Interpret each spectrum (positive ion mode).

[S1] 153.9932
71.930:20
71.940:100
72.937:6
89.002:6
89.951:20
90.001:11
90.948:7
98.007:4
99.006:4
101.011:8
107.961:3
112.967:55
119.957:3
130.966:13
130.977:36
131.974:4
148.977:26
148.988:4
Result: Likely inorganic or metal-containing ion. RT 9.2 min.

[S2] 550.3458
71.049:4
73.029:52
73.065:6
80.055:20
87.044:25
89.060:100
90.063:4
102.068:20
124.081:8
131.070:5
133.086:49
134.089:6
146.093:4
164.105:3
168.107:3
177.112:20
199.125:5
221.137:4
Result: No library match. No formula scored well. RT 9.3 min.

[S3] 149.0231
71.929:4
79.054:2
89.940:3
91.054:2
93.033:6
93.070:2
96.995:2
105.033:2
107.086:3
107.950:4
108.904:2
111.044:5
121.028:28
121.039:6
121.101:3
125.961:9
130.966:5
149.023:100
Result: Composition C8H5O3+; not identified further. RT 9.3 min.

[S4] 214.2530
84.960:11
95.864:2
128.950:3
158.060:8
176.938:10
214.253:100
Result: Composition C14H32N+; not identified further. RT 9.6 min.

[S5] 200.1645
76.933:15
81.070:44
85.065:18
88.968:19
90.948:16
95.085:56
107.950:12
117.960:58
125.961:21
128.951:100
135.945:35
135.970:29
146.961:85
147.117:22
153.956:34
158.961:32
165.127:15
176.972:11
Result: Ion formula probably C11H22NO2+. This spectrum alone may not be enough to confirm it. Some main peaks are unassigned, so the spectrum may be mixed. RT 9.6 min.

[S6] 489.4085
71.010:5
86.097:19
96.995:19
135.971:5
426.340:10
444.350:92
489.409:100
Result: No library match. Candidate ion formulas, none certain: C27H57N2O3S+ (83% of fragment height). Mass differences fit C2H7N to 444.350. RT 9.8 min.

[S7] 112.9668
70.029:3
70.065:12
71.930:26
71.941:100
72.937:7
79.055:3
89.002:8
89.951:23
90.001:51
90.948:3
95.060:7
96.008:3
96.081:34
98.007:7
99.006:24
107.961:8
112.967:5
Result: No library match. No formula scored well. RT 9.8 min.

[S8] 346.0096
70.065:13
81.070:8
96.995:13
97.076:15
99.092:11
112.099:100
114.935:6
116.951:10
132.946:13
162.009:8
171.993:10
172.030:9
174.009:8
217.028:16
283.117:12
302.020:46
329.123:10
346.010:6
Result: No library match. No formula scored well. Mass differences fit CO2 to 302.020. RT 10.0 min.

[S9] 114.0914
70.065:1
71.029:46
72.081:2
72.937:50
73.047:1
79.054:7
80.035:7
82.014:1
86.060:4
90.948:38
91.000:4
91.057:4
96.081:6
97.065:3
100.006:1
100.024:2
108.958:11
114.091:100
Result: Ion formula probably C6H12NO+. Some main peaks are unassigned, so the spectrum may be mixed. RT 10.2 min.

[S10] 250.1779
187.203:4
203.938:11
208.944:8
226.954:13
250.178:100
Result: Composition C13H25NNaO2+; not identified further. This ion alone may not settle the call. RT 10.4 min.

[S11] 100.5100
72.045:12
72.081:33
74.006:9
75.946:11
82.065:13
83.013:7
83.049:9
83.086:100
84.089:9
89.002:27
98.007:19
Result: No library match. No formula scored well. RT 10.6 min.

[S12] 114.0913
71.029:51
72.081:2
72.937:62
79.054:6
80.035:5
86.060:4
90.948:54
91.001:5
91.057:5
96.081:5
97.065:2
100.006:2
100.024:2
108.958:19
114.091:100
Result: Ion formula probably C6H12NO+. Some main peaks are unassigned, so the spectrum may be mixed. RT 10.6 min.

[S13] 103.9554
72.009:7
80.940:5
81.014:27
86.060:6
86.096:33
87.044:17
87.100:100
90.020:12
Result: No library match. No formula scored well. RT 11.0 min.

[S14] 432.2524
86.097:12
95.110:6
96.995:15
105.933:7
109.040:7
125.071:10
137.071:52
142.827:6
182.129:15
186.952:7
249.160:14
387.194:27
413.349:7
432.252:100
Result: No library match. Candidate ion formulas, none certain: C20H38N3O5S+ (72% of fragment height). Top candidate: [M+H]+ of C20H37N3O5S. Assuming C20H38N3O5S+: assigned ions: 387.194 C18H31N2O5S+, 249.160 C14H21N2O2+, 182.129 C9H16N3O+, 137.071 C7H9N2O+, 125.071 C6H9N2O+, 109.040 C5H5N2O+, 96.995 CH5O3S+, 86.097 C5H12N+. Mass differences fit C2H7N to 387.194. RT 11.0 min.

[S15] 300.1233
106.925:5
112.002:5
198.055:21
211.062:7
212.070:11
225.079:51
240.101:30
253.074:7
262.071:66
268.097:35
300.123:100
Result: Ion formula probably C17H18NO4+. RT 11.1 min.
Chance of each structure for C17H17NO4 [M+H]+: Lucidimine D, COC(OC)c1cnc2c3c1CCC3Oc1ccc(O)cc1-2: 0.18; none of these: 0.82
Assigned peaks: 198.055 = C12H8NO2+; 211.062 = C13H9NO2+•; 212.070 = C13H10NO2+ (C4H8O2 lost); 225.079 = C14H11NO2+•; 240.101 = C15H14NO2+ (C2H4O2 lost); 253.074 = C15H11NO3+•; 268.097 = C16H14NO3+ (CH4O lost); 300.123 = C17H18NO4+ precursor

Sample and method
MS platform: Q Exactive
This injection: run type: blank; method: Q Exactive, Scherzo column
Project: Fungal symbiont annotation validation
